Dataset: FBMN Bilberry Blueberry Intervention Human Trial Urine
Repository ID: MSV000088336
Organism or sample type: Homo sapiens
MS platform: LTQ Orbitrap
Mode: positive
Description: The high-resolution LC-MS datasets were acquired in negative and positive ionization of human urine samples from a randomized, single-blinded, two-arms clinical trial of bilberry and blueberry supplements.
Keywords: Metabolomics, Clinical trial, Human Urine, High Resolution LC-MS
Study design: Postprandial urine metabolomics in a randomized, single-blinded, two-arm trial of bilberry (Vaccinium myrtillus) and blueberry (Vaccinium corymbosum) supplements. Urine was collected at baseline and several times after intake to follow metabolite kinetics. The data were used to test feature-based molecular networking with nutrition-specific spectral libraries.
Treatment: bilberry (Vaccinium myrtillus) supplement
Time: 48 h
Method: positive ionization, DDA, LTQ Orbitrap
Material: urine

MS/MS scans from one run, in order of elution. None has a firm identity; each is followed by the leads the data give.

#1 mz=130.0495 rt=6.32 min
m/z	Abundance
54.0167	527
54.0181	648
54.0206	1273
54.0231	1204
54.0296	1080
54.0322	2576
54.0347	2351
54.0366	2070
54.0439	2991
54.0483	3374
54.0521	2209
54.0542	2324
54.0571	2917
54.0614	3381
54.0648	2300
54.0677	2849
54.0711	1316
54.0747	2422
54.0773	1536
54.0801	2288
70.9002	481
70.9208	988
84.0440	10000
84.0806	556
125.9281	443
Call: Ion C5H8NO3+, likely [M+H]+ of C5H7NO3; structure open. Some main peaks are unassigned, so the spectrum may be mixed.

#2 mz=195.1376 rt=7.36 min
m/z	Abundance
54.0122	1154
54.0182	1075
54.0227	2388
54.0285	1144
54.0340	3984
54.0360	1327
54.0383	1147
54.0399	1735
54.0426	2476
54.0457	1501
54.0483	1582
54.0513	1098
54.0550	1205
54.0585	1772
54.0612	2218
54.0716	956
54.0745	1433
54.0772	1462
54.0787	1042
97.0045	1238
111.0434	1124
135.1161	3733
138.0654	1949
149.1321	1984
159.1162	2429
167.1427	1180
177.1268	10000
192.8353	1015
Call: Ion formula C12H19O2+; adduct and structure open. Some main peaks are unassigned, so the spectrum may be mixed.

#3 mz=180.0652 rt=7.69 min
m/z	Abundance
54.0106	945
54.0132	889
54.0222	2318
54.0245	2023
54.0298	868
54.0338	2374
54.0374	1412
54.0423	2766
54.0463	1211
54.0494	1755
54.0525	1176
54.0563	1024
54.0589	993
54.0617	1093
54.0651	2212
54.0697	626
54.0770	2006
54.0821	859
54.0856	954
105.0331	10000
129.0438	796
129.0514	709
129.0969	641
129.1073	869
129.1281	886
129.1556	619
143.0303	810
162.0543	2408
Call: Ion formula C9H10NO3+; adduct and structure open. This scan alone may not settle the call.

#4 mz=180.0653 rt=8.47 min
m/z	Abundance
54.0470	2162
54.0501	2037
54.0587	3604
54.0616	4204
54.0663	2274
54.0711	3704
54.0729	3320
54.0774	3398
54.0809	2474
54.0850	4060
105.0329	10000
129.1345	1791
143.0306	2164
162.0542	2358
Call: Tentatively Hippuric acid, O=C(O)CNC(=O)c1ccccc1 or a related isomer (C9H9NO3, [M+H]+). Some main peaks are unassigned, so the spectrum may be mixed.

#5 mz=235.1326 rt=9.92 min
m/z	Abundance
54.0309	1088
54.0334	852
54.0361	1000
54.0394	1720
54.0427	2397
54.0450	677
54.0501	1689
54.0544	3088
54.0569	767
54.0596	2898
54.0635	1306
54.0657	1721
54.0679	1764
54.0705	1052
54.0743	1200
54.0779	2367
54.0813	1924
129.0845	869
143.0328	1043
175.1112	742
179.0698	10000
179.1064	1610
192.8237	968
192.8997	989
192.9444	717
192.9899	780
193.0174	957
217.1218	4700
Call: Ion formula C14H19O3+; adduct and structure open. Some main peaks are unassigned, so the spectrum may be mixed.

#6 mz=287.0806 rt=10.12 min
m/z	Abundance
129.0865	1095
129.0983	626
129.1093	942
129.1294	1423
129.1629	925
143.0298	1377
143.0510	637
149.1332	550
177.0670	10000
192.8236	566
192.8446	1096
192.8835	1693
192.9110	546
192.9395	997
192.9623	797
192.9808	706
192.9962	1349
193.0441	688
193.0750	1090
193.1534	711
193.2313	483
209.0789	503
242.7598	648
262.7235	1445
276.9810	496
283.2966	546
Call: Tentative composition C9H21O6P2+.

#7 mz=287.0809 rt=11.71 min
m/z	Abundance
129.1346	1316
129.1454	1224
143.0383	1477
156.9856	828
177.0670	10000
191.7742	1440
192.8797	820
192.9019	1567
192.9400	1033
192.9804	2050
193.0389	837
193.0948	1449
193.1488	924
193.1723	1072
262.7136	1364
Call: Tentative composition C9H21O6P2+. Some main peaks are unassigned, so the spectrum may be mixed.
